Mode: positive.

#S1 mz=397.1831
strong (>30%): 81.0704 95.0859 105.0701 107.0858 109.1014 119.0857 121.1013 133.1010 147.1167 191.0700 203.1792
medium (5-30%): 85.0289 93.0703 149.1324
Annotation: C20H29O8+; most likely C20H28O8 as [M+H]+. No structure assigned. Eluted at 3.9 min.
Peak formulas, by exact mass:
  203.1792 C15H23+ loss of C5H6O8
  191.0700 C11H11O3+
  149.1324 C11H17+
  147.1167 C11H15+
  133.1010 C10H13+
  121.1013 C9H13+
  119.0857 C9H11+
  109.1014 C8H13+
  107.0858 C8H11+
  105.0701 C8H9+
  95.0859 C7H11+
  93.0703 C7H9+
  85.0289 C4H5O2+
  81.0704 C6H9+

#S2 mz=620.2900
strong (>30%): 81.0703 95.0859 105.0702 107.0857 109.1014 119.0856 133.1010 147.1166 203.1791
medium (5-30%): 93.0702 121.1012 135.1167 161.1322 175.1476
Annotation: Tentative composition C28H46NO14+. Eluted at 4.6 min.
Peak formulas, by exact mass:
  203.1791 C15H23+
  175.1476 C13H19+
  161.1322 C12H17+
  147.1166 C11H15+
  135.1167 C10H15+
  133.1010 C10H13+
  121.1012 C9H13+
  119.0856 C9H11+
  109.1014 C8H13+
  107.0857 C8H11+
  105.0702 C8H9+
  95.0859 C7H11+
  93.0702 C7H9+
  81.0703 C6H9+

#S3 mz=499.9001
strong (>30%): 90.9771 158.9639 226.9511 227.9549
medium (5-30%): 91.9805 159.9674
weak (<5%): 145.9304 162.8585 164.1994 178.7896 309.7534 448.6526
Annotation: Likely inorganic or metal-containing ion. Eluted at 13.3 min.

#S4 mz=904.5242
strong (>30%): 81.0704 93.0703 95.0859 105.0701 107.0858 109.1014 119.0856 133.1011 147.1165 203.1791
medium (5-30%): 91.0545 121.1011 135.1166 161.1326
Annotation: C45H78NO17+; most likely C45H74O17 as [M+NH4]+. No structure assigned. This scan alone may not settle the call. Eluted at 6.7 min.
Peak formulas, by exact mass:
  203.1791 C15H23+
  161.1326 C12H17+
  147.1165 C11H15+
  135.1166 C10H15+
  133.1011 C10H13+
  121.1011 C9H13+
  119.0856 C9H11+
  109.1014 C8H13+
  107.0858 C8H11+
  105.0701 C8H9+
  95.0859 C7H11+
  93.0703 C7H9+
  91.0545 C7H7+
  81.0704 C6H9+

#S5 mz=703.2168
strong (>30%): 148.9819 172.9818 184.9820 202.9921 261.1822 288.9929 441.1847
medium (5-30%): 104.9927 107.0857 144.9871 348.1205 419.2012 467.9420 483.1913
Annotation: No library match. No formula scored well. Fragments with one fitting formula: 107.0857 C8H11+. Eluted at 4.9 min.

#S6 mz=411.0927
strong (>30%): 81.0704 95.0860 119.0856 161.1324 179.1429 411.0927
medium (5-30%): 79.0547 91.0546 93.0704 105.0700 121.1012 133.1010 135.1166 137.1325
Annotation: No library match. Tentative formulas, best first: C18H19O11+, score 0.41; C19H23O6S2+, score 0.12. Fragments with one fitting formula: 161.1324 C12H17+, 137.1325 C10H17+, 135.1166 C10H15+, 133.1010 C10H13+, 121.1012 C9H13+, 119.0856 C9H11+, 105.0700 C8H9+, 95.0860 C7H11+, 93.0704 C7H9+, 91.0546 C7H7+, 81.0704 C6H9+, 79.0547 C6H7+. Possible markers: 91.0546 (benzyl or tropylium). Eluted at 6.7 min.

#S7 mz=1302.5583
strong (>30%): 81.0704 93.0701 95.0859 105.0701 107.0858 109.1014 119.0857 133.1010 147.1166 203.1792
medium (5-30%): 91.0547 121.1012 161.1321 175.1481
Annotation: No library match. No formula scored well. Fragments with one fitting formula: 147.1166 C11H15+, 133.1010 C10H13+, 121.1012 C9H13+, 119.0857 C9H11+, 109.1014 C8H13+, 107.0858 C8H11+, 105.0701 C8H9+, 95.0859 C7H11+, 93.0701 C7H9+, 91.0547 C7H7+, 81.0704 C6H9+. Eluted at 4.3 min.

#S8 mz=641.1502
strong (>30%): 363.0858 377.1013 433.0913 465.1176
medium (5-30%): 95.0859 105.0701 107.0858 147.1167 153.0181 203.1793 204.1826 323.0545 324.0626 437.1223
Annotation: C31H29O15+; most likely C31H28O15 as [M+H]+. No structure assigned. Eluted at 4.0 min.
Peak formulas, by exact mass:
  465.1176 C25H21O9+ loss of C6H8O6
  437.1223 C24H21O8+
  433.0913 C24H17O8+
  377.1013 C22H17O6+
  363.0858 C21H15O6+
  324.0626 C18H12O6+•
  323.0545 C18H11O6+
  153.0181 C7H5O4+
  147.1167 C11H15+
  107.0858 C8H11+
  105.0701 C8H9+
  95.0859 C7H11+

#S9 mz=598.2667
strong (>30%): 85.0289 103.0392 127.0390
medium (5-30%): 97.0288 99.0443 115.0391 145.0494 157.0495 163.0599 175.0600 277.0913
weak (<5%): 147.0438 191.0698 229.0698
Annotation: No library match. No formula scored well. Fragments with one fitting formula: 157.0495 C7H9O4+, 127.0390 C6H7O3+, 115.0391 C5H7O3+, 103.0392 C4H7O3+, 99.0443 C5H7O2+, 97.0288 C5H5O2+, 85.0289 C4H5O2+. Eluted at 4.1 min.

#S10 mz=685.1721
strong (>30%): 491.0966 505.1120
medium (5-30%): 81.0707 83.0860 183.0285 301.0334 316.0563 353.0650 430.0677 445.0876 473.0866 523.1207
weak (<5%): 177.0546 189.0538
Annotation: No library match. No formula scored well. Mass differences fit C6H10O5 to 523.1207. Fragments with one fitting formula: 83.0860 C6H11+. Eluted at 4.0 min.

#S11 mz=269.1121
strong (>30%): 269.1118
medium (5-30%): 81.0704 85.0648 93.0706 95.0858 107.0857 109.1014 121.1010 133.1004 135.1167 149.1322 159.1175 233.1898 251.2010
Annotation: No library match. No formula scored well. Fragments with one fitting formula: 109.1014 C8H13+, 107.0857 C8H11+, 95.0858 C7H11+, 85.0648 C5H9O+, 81.0704 C6H9+. Eluted at 4.9 min.

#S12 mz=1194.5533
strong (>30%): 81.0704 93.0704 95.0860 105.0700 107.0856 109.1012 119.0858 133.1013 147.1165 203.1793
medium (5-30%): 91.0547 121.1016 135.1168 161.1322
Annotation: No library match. No formula scored well. Fragments with one fitting formula: 161.1322 C12H17+, 147.1165 C11H15+, 135.1168 C10H15+, 133.1013 C10H13+, 121.1016 C9H13+, 119.0858 C9H11+, 109.1012 C8H13+, 107.0856 C8H11+, 105.0700 C8H9+, 95.0860 C7H11+, 93.0704 C7H9+, 91.0547 C7H7+, 81.0704 C6H9+. Possible markers: 91.0547 (benzyl or tropylium). Eluted at 4.6 min.

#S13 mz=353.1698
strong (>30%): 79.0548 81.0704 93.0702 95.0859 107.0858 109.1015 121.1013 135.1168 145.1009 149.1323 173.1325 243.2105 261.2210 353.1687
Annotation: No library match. No formula scored well. Fragments with one fitting formula: 173.1325 C13H17+, 149.1323 C11H17+, 145.1009 C11H13+, 135.1168 C10H15+, 121.1013 C9H13+, 109.1015 C8H13+, 107.0858 C8H11+, 95.0859 C7H11+, 93.0702 C7H9+, 81.0704 C6H9+, 79.0548 C6H7+. Eluted at 5.6 min.

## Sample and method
Organism: Stachytarpheta cayennensis
Mass spectrometer: Q Exactive
Latitude and longitude as deposited: 21.59 N, 157.96 W
Method: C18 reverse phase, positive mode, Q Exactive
Extract: methanol-water (4:1)
Material: plant
Dataset: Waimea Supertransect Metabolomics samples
